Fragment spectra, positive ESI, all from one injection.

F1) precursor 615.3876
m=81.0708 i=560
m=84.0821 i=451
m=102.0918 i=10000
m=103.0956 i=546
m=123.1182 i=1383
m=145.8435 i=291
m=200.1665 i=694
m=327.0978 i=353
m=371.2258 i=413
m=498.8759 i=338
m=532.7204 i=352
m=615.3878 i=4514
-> Small ions: 102.0918 C5H12NO+, 81.0708 C6H9+. Observed at 4.0 min.

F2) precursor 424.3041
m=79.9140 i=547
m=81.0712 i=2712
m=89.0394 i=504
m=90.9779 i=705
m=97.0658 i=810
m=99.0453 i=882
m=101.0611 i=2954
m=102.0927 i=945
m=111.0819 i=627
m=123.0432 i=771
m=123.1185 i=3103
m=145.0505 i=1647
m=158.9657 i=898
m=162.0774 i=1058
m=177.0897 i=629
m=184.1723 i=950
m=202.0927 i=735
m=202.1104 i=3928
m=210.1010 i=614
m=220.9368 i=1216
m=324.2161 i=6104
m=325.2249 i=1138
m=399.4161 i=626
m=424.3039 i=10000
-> Small ions: 97.0658 C6H9O+, 89.0394 C7H5+. Observed at 4.0 min.

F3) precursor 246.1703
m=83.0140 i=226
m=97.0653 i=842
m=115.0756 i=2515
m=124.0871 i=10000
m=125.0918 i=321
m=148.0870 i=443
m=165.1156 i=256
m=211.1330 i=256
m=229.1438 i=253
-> Tentative composition C12H24NO4+. This ion alone may not settle the call. Observed at 4.1 min.

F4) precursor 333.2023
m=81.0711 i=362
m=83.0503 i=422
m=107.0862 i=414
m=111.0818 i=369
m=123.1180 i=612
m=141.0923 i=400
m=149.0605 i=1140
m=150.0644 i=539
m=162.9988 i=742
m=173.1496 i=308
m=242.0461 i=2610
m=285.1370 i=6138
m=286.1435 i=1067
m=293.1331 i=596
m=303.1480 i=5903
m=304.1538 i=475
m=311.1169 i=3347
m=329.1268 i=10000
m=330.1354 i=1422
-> Tentative composition C18H30NaO4+. This ion alone may not settle the call. Some main peaks are unassigned, so the spectrum may be mixed. Observed at 4.2 min.

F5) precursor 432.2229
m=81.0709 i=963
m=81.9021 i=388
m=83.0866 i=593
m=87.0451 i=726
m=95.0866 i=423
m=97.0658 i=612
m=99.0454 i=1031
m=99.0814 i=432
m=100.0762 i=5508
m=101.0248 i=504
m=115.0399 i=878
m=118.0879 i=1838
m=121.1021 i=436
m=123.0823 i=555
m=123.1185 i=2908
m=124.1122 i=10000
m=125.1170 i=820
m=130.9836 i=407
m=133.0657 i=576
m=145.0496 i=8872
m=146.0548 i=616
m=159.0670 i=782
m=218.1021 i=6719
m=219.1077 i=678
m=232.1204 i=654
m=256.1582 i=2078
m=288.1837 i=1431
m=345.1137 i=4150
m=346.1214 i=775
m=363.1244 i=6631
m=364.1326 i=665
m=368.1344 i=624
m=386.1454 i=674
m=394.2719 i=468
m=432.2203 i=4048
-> Small ions: 159.0670 C8H7N4+, 124.1122 C8H14N+, 115.0399 C5H7O3+, 100.0762 C5H10NO+, 97.0658 C6H9O+, 87.0451 C4H7O2+, 83.0866 C6H11+, 81.0709 C6H9+. Observed at 4.3 min.

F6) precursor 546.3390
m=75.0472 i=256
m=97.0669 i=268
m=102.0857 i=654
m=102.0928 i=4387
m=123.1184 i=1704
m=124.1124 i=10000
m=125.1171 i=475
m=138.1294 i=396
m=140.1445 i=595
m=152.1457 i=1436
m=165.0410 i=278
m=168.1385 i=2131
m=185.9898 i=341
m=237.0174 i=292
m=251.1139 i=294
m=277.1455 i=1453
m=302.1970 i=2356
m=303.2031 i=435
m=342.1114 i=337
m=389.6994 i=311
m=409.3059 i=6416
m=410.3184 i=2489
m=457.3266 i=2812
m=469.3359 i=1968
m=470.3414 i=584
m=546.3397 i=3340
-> Small ions: 140.1445 C9H18N+, 124.1124 C8H14N+. Observed at 4.3 min.

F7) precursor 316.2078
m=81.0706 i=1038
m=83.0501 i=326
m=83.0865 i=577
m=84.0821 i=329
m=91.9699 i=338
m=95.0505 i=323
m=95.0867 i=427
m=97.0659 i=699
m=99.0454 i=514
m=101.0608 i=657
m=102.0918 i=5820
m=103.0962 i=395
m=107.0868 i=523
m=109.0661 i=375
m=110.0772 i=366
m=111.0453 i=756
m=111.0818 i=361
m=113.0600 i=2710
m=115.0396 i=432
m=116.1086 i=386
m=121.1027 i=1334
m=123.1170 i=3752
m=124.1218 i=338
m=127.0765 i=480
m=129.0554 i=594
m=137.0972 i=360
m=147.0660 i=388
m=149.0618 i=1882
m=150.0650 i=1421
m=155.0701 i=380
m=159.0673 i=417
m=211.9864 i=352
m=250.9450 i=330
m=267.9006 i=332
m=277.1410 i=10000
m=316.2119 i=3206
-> Small ions: 113.0600 C6H9O2+, 102.0918 C5H12NO+, 101.0608 C5H9O2+, 97.0659 C6H9O+, 83.0865 C6H11+, 81.0706 C6H9+. Observed at 4.3 min.

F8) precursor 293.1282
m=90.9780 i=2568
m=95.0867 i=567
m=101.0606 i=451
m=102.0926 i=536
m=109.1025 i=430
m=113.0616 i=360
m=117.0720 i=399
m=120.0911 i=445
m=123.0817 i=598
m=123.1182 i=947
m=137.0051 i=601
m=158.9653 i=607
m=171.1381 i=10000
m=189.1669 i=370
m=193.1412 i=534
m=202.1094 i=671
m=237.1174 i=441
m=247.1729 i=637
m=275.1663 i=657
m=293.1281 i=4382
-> Tentative composition C14H23NaO3P+. This ion alone may not settle the call. Observed at 4.3 min.

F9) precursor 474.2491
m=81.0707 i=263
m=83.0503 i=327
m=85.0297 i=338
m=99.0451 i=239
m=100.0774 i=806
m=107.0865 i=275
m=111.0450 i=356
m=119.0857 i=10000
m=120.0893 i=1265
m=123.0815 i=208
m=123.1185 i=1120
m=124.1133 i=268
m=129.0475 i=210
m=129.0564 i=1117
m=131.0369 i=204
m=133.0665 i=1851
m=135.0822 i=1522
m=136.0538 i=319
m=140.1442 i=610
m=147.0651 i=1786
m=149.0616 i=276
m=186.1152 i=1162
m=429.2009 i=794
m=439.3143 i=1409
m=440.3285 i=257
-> Small ions: 140.1442 C9H18N+, 119.0857 C9H11+. Observed at 4.4 min.

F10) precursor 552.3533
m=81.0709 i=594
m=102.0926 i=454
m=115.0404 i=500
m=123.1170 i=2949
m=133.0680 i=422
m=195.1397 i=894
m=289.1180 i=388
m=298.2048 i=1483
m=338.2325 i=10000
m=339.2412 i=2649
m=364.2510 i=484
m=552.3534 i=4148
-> Small ions: 81.0709 C6H9+. Observed at 4.4 min.

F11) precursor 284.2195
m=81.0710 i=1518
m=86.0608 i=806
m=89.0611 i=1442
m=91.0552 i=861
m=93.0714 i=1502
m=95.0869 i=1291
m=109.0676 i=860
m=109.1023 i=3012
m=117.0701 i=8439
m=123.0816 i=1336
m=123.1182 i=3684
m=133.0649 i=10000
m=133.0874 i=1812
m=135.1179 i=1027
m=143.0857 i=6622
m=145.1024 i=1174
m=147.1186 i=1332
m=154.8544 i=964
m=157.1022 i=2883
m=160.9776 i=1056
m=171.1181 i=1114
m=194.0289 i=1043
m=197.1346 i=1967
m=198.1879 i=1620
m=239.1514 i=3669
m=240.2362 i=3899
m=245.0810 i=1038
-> No annotation. Observed at 4.5 min.

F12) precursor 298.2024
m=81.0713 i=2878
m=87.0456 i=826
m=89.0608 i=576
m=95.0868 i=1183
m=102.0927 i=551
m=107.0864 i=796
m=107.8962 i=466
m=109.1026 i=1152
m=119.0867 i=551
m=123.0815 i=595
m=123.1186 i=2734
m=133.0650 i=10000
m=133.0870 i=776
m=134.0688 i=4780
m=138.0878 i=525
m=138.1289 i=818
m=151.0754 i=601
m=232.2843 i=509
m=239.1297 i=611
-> Tentative composition C16H28NO4+. A better scan would help confirm this. Observed at 4.5 min.

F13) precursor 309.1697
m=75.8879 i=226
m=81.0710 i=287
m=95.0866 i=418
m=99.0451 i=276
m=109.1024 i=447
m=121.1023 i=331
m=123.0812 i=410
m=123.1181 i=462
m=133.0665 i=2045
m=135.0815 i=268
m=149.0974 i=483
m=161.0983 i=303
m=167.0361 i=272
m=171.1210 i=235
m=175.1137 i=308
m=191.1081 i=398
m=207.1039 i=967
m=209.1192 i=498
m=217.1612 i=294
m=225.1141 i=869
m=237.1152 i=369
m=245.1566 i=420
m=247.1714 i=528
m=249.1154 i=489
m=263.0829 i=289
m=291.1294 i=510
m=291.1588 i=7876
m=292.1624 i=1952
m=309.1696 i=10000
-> Tentative composition C17H25O5+. May be an in-source fragment. Observed at 4.6 min.
Peak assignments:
- 309.1696 C17H25O5+ (precursor)
- 291.1588 C17H23O4+ loss of H2O
- 191.1081 C12H15O2+
- 149.0974 C10H13O+
- 123.0812 C8H11O+
- 121.1023 C9H13+
- 109.1024 C8H13+
- 95.0866 C7H11+

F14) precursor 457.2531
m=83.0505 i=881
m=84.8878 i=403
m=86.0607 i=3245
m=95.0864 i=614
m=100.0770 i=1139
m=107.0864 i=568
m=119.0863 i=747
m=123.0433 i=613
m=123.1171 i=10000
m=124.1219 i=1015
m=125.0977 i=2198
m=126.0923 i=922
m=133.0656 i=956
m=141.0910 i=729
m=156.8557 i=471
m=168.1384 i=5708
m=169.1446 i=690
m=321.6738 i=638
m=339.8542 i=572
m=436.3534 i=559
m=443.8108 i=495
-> Small ions: 126.0923 C7H12NO+, 119.0863 C9H11+, 107.0864 C8H11+, 95.0864 C7H11+, 86.0607 C4H8NO+. Observed at 4.6 min.

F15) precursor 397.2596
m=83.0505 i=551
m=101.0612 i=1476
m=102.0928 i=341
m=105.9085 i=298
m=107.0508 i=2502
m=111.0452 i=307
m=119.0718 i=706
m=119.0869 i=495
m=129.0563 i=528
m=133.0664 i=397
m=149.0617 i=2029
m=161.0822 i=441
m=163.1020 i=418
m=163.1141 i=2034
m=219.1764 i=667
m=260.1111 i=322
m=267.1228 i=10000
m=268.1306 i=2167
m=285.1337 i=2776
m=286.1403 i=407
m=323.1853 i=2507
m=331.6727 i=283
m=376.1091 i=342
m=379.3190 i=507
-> The ion is C23H33N4O2+. A better scan would help confirm this. Observed at 4.7 min.

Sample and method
Listed for the study as a whole: Homo sapiens, environmental samples
Acquired on: Orbitrap (Q-Exactive)
Study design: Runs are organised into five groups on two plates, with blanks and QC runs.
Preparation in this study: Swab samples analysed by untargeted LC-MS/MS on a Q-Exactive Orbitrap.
Run details: material: swab
MassIVE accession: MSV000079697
